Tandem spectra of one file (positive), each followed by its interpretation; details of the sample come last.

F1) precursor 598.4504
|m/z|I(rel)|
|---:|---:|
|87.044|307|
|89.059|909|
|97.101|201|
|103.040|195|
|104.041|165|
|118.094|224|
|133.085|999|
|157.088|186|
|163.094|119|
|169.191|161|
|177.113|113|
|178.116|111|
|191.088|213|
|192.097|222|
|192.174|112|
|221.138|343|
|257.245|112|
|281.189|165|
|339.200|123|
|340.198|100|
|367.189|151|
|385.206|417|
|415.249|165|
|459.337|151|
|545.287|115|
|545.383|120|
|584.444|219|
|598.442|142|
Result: The ion is C30H64NO10+. A better scan would help confirm this. Elutes at 6.2 min.

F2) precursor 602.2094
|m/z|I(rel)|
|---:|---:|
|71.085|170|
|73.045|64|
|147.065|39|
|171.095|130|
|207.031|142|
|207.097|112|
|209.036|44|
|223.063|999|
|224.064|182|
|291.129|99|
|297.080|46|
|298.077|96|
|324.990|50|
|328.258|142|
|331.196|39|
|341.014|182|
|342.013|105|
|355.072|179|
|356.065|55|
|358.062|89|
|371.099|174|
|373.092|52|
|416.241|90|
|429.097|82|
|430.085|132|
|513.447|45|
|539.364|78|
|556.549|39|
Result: Best ion formula, uncertain: C26H36NO15+. Elutes at 9.2 min.
Peak formulas, by exact mass: 71.085 C5H11+ | 223.063 C14H9NO2+• | 297.080 C10H17O10+ | 298.077 C9H16NO10+ | 341.014 C13H9O11+ | 355.072 C8H19O15+ | 358.062 C10H16NO13+ | 371.099 C16H19O10+ | 430.085 C13H20NO15+

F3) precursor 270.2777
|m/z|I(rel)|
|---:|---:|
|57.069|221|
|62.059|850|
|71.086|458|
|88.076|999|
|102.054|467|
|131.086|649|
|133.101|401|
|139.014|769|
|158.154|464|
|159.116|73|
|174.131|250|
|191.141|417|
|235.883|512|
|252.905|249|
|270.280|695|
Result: The ion is C17H36NO+. A better scan would help confirm this. Elutes at 6.4 min.

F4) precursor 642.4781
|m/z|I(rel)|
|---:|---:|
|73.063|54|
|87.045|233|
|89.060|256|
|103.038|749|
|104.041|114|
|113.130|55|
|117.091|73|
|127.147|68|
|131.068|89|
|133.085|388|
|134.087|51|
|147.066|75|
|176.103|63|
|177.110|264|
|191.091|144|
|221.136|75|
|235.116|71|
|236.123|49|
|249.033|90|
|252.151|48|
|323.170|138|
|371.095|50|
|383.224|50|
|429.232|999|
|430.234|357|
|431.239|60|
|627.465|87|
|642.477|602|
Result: Best ion formula, uncertain: C32H68NO11+. Elutes at 6.1 min.
Peak formulas, by exact mass: 87.045 C4H7O2+ | 89.060 C4H9O2+ | 103.038 C4H7O3+ | 117.091 C6H13O2+ | 133.085 C6H13O3+ | 191.091 C8H15O5+ | 323.170 C14H27O8+ | 429.232 C18H37O11+ | 642.477 precursor

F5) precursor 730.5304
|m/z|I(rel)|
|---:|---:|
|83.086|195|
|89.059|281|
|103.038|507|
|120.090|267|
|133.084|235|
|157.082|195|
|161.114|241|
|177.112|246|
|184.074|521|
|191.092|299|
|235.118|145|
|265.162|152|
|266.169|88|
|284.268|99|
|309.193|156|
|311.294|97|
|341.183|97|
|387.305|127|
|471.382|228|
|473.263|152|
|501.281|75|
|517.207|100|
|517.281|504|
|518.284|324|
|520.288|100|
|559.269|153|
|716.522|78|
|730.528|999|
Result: Low-mass fragments fit 89.059 C4H9O2+, 83.086 C6H11+. Often a marker: 89.059 (polyethylene glycol unit); isomers are possible. Elutes at 6.0 min.

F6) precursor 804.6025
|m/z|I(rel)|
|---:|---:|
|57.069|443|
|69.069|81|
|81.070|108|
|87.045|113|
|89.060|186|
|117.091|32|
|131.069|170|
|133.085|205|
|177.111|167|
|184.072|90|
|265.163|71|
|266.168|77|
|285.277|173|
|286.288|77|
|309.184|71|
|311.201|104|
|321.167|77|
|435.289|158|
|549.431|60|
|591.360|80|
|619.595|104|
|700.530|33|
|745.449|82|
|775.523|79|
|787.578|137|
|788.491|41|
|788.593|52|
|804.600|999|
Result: Ion C40H86NO14+, likely [M+NH4]+ of C40H82O14; structure open. Class: Organooxygen compounds. A better scan would help confirm this. Elutes at 7.1 min.
Peak formulas, by exact mass: 57.069 C4H9+ | 69.069 C5H9+ | 81.070 C6H9+ | 87.045 C4H7O2+ | 89.060 C4H9O2+ | 117.091 C6H13O2+ | 131.069 C6H11O3+ | 184.072 C9H12O4+• | 265.163 C12H25O6+ | 285.277 C18H37O2+ | 309.184 C21H25O2+ | 311.201 C21H27O2+ | 435.289 C29H39O3+ | 591.360 C26H55O14+ | 787.578 C40H83O14+ loss of NH3 | 804.600 precursor
Candidates for C40H82O14 [M+NH4]+, with the chance of each: 42% CCCCCCCCCCCCCCOCCOCCOCCOCCOCCOCCOCCOCCOCCOCCOCCOCCOCCO | 58% not listed

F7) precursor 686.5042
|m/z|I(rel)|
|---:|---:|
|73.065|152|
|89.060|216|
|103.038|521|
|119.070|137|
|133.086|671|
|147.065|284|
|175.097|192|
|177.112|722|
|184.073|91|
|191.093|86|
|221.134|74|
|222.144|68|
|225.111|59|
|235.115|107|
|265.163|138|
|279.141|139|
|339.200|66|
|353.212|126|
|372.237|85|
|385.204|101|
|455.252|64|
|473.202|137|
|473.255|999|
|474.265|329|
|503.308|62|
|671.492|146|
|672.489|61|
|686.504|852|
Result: Best ion formula, uncertain: C34H72NO12+. Elutes at 6.0 min.
Peak formulas, by exact mass: 73.065 C4H9O+ | 89.060 C4H9O2+ | 103.038 C4H7O3+ | 119.070 C5H11O3+ | 133.086 C6H13O3+ | 147.065 C6H11O4+ | 175.097 C8H15O4+ | 177.112 C8H17O4+ | 225.111 C12H17O4+ | 339.200 C15H31O8+ | 353.212 C23H29O3+ | 372.237 C19H34NO6+ | 503.308 C22H47O12+ | 672.489 C33H70NO12+ loss of CH2 | 686.504 precursor

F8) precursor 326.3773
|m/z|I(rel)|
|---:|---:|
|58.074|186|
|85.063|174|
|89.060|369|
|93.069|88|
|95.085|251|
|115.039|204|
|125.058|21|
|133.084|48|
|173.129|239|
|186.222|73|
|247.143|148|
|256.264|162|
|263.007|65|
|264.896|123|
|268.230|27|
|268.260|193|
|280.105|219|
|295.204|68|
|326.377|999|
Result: Low-mass fragments fit 115.039 C5H7O3+, 95.085 C7H11+, 93.069 C7H9+, 89.060 C4H9O2+. Often a marker: 89.060 (polyethylene glycol unit); isomers are possible. Elutes at 8.2 min.

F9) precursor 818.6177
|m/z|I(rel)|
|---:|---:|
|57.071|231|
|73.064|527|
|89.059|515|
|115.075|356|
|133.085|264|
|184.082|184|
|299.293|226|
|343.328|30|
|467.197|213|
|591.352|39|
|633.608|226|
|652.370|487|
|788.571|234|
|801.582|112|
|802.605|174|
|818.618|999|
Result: Best ion formula, uncertain: C41H88NO14+. A better scan would help confirm this. Elutes at 6.8 min.

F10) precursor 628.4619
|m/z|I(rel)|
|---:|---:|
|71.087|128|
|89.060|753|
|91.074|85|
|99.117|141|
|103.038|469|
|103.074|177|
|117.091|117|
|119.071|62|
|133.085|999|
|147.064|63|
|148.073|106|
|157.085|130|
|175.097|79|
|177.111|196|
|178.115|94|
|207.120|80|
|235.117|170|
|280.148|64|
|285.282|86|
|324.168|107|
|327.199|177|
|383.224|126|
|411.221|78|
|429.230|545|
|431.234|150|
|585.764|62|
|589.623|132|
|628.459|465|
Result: Best ion formula, uncertain: C31H66NO11+. Elutes at 5.3 min.
Peak formulas, by exact mass: 89.060 C4H9O2+ | 91.074 C4H11O2+ | 99.117 C7H15+ | 103.038 C4H7O3+ | 117.091 C6H13O2+ | 119.071 C5H11O3+ | 133.085 C6H13O3+ | 147.064 C6H11O4+ | 157.085 C8H13O3+ | 175.097 C8H15O4+ | 235.117 C10H19O6+ | 327.199 C14H31O8+ | 628.459 precursor

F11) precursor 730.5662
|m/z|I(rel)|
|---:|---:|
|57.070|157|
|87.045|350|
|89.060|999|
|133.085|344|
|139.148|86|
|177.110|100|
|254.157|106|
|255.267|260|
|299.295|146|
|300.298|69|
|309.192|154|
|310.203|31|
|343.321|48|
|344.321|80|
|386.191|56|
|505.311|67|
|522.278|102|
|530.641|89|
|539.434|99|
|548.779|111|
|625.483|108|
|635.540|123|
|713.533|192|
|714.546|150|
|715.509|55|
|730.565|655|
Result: Ion C37H80NO12+, likely [M+NH4]+ of C37H76O12; structure open. Class: Organooxygen compounds. Elutes at 6.9 min.
Peak formulas, by exact mass: 57.070 C4H9+ | 87.045 C4H7O2+ | 89.060 C4H9O2+ | 139.148 C10H19+ | 255.267 C17H35O+ | 299.295 C19H39O2+ | 309.192 C14H29O7+ | 343.321 C21H43O3+ | 730.565 precursor
Candidates for C37H76O12 [M+NH4]+, with the chance of each: 13% CCCCCCCCCCCCCCCOCCOCCOCCOCCOCCOCCOCCOCCOCCOCCOCCO | 87% not listed

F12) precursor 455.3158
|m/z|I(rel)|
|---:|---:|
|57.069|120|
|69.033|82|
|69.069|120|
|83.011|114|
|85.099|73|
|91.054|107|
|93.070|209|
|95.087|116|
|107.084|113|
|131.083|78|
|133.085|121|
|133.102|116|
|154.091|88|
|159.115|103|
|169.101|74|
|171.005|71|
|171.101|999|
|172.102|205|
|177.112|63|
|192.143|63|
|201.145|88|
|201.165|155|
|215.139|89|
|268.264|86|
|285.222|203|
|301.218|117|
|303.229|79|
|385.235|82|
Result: Best ion formula, uncertain: C29H43O4+. Elutes at 7.5 min.
Peak formulas, by exact mass: 57.069 C4H9+ | 69.033 C4H5O+ | 69.069 C5H9+ | 91.054 C7H7+ | 93.070 C7H9+ | 169.101 C13H13+ | 171.101 C9H15O3+ | 201.165 C15H21+ | 285.222 C20H29O+

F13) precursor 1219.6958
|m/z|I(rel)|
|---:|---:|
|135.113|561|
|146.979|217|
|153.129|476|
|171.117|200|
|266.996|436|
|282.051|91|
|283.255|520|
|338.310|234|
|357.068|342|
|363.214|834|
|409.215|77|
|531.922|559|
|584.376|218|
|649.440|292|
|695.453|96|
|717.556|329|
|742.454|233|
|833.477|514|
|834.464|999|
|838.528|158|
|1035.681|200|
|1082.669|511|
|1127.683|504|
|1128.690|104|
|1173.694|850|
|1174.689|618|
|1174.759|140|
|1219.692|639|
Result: Mass differences fit CH2O2 to 1173.694. Low-mass fragments fit 171.117 C13H15+, 135.113 C5H15N2O2+. Elutes at 9.2 min.

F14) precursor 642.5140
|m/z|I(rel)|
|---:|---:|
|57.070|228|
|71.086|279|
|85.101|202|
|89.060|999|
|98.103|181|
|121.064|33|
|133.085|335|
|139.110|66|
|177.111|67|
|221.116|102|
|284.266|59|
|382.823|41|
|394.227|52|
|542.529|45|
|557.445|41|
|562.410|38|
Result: Ion C33H72NO10+, likely [M+NH4]+ of C33H68O10; structure open. A better scan would help confirm this. Elutes at 7.0 min.
Peak formulas, by exact mass: 57.070 C4H9+ | 71.086 C5H11+ | 85.101 C6H13+ | 89.060 C4H9O2+ | 177.111 C8H17O4+
Candidates for C33H68O10 [M+NH4]+, with the chance of each: 30% CCCCCCCCCCCCCCCOCCOCCOCCOCCOCCOCCOCCOCCOCCO | 5% CCCCCCCCCCCCCOCCCCOCCOCCOCCOCCOCCOCCOCCOCCO | 4% CCCCCCCCOCCOCCOCCOCCOCCOCCOCCOCCOCCOCCCCCCC | 61% not listed

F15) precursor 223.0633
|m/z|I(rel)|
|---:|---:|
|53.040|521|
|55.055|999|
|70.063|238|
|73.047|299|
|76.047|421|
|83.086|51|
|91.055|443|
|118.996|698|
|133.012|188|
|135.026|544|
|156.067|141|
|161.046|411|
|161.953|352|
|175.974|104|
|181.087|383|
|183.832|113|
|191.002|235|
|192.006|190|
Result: Low-mass fragments fit 91.055 C7H7+, 83.086 C6H11+, 55.055 C4H7+. Often a marker: 91.055 (benzyl or tropylium); isomers are possible. Elutes at 8.6 min.

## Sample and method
Source: Tunicata
Acquired on: 6545 Q-TOF LC/MS
Study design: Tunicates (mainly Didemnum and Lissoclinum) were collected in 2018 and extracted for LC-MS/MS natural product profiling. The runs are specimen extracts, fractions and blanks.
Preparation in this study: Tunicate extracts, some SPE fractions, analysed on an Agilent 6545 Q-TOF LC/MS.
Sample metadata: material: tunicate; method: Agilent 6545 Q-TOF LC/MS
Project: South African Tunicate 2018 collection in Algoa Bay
